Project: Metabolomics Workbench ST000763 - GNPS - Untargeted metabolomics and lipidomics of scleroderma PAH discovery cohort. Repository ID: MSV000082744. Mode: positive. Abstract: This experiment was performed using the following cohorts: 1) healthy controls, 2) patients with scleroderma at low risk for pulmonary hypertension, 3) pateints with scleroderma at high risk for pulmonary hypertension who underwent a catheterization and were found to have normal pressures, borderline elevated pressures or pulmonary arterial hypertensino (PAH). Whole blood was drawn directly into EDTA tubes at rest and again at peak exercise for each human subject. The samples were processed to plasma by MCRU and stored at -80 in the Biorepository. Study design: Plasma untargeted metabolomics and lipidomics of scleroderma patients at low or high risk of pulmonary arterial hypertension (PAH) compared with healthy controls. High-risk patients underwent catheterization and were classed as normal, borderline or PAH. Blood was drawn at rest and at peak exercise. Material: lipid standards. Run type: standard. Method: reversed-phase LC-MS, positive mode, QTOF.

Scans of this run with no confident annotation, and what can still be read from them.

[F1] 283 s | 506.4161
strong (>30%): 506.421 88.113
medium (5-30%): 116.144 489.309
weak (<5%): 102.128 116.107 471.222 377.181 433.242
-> Small ions: 116.144 C7H18N+, 88.113 C5H14N+. No formula scored well. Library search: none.

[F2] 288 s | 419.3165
strong (>30%): 419.316 [precursor] 149.023 [C8H5O3+]
medium (5-30%): 275.164 [C17H23O3+ (loss of C9H20O)] 71.088 127.148 [C9H19+] 293.176 [C17H25O4+ (loss of C9H18)] 85.102 [C6H13+] 167.035 [C8H7O4+] 57.074
weak (<5%): 336.209 121.028
-> [M+H]+ of C26H42O4; probably Diisononyl phthalate, CC(C)CCCCCCOC(=O)c1ccccc1C(=O)OCCCCCCC(C)C or a near isomer. Likely class: Benzene and substituted derivatives. Confidence 0.76.
Candidates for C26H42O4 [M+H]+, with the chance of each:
  Diisononyl phthalate, CC(C)CCCCCCOC(=O)c1ccccc1C(=O)OCCCCCCC(C)C, p=76%
  Bis(3,5,5-trimethylhexyl) phthalate, CC(CCOC(=O)c1ccccc1C(=O)OCCC(C)CC(C)(C)C)CC(C)(C)C, p=8%
  none of these, p=16%

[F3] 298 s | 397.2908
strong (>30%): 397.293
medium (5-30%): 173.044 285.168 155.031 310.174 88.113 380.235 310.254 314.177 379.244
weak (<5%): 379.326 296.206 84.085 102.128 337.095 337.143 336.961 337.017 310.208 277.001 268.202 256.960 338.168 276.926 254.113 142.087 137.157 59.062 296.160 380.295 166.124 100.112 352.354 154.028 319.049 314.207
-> Small ions: 166.124 C10H16NO+, 102.128 C6H16N+, 100.112 C6H14N+, 88.113 C5H14N+. No formula scored well. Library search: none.

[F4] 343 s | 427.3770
strong (>30%): 185.116 [C10H17O3+] 427.382 [precursor]
medium (5-30%): 139.113 315.258 297.234 203.129 [C10H19O4+] 149.098 324.324 121.101 [C9H13+] 88.111 100.115
weak (<5%): 84.084 71.087 315.159 102.131 101.109 97.100
-> Ion C26H51O4+, likely [M+H]+ of C26H50O4; structure open. This scan alone may not settle the call. Confidence 0.92.
Candidates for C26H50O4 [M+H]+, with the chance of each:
  bis (2ethylhexyl) sebacate, CCCCC(CC)COC(=O)CCCCCCCCC(=O)OCC(CC)CCCC, p=6%
  Dioctyl sebacate, CCCCCCCCOC(=O)CCCCCCCCC(=O)OCCCCCCCC, p=5%
  none of these, p=89%

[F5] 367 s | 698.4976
strong (>30%): 681.470 [C42H65O7+ (loss of NH3)] 698.499 [precursor]
medium (5-30%): 119.086 [C9H11+]
weak (<5%): 663.462 413.326
-> Ion formula probably C42H68NO7+. Confidence 0.58.
Candidates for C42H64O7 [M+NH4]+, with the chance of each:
  CCCCCCCCCCCCCCCCCC(=O)OCC(O)C1OC(c2ccc(C)c(C)c2)OC2COC(c3ccc(C)c(C)c3)OC21, p=14%
  none of these, p=86%

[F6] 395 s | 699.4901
strong (>30%): 699.492 [precursor]
medium (5-30%): 601.515 [C37H70NaO4+ (loss of H3PO4)] 579.532 [C35H72NaO4+ (loss of C2HO4P)]
weak (<5%): 429.246 120.966 592.386
-> Ion C37H73NaO8P+, likely [M+Na]+ of C37H73O8P; structure open. Confidence 0.80.

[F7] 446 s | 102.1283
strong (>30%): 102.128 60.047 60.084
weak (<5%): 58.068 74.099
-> Ion formula probably C6H16N+.

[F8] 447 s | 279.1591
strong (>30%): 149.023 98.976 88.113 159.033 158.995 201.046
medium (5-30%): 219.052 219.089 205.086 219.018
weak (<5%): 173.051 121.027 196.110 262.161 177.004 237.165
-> Probably not a sample metabolite as such: calcium adduct ion, CaC10H27N2O4+. Confidence 0.73.

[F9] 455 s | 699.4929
strong (>30%): 699.493 [precursor]
medium (5-30%): 601.517 [C37H70NaO4+ (loss of H3PO4)] 579.534 [C35H72NaO4+ (loss of C2HO4P)]
weak (<5%): 429.247 253.257
-> Ion C37H73NaO8P+, likely [M+Na]+ of C37H73O8P; structure open. Likely class: Glycerophospholipids. Confidence 0.80.

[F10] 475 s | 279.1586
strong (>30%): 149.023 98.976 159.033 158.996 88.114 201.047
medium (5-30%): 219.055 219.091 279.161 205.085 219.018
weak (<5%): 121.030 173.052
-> Probably not a sample metabolite as such: calcium adduct ion, CaC10H27N2O4+. Confidence 0.73.

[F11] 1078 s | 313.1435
strong (>30%): 149.023 [C8H5O3+ (loss of C11H16O)] 91.055 [C7H7+] 313.143 [precursor]
medium (5-30%): 205.086 [C12H13O3+ (loss of C7H8O)]
weak (<5%): 239.072 [C15H11O3+ (loss of C4H10O)] 164.921 296.201 88.113 65.040
-> [M+H]+ of C19H20O4; probably Benzyl butyl phthalate, CCCCOC(=O)c1ccccc1C(=O)OCc1ccccc1 or a near isomer. Confidence 0.81.
Candidates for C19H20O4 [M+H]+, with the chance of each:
  Benzyl butyl phthalate, CCCCOC(=O)c1ccccc1C(=O)OCc1ccccc1, p=45%
  none of these, p=55%

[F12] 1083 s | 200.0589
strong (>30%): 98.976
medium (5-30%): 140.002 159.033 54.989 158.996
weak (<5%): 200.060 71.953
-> Probably not a sample metabolite as such: calcium adduct ion, CaC7H14NO3+. Confidence 0.58.

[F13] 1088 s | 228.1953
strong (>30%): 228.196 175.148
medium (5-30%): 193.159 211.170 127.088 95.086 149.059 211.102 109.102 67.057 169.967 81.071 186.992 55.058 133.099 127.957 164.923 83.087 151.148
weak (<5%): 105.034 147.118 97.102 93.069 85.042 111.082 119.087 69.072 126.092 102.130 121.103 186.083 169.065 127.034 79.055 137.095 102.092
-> The ion is C13H26NO2+.
